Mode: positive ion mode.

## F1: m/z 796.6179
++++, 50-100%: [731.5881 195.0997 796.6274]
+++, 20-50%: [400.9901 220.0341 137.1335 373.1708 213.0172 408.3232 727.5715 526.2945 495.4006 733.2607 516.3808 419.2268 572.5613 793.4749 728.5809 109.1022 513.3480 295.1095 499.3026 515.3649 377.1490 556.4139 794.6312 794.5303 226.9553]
By mass alone: 137.1335 C10H17+, 109.1022 C8H13+. No formula scored well. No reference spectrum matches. Retention time: 11.8 min.

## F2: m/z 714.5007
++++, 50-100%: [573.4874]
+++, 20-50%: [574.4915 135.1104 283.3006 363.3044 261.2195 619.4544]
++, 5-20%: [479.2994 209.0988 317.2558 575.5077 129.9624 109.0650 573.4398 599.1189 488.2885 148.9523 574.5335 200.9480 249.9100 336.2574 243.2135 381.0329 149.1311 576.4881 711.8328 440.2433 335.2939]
Fragments: 573.4874 C37H65O4+, 283.3006 C19H39O+. A weak lead: PE 34:3, C39H72NO8P, [M+H]+. Confidence 0.57. Retention time: 12.2 min.

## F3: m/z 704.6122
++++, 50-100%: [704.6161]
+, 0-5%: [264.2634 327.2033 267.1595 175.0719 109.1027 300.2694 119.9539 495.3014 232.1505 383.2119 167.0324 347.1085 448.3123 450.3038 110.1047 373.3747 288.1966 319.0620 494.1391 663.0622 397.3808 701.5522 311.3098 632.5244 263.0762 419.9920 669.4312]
Best ion formula, uncertain: C42H83NNaO5+. This ion alone may not settle the call. Retention time: 11.8 min.

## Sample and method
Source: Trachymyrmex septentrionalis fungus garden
MS platform: maXis
Study design: Fungus garden extracts from Trachymyrmex septentrionalis ant colonies were profiled by LC-MS/MS to test an ion identity networking workflow. The design is observational across colonies, with methanol blanks and a standard mix.
Material: fungus garden
Latitude and longitude as deposited: 39.87 N, 74.52 W
Extract: dichloromethane-methanol 2:1
Method: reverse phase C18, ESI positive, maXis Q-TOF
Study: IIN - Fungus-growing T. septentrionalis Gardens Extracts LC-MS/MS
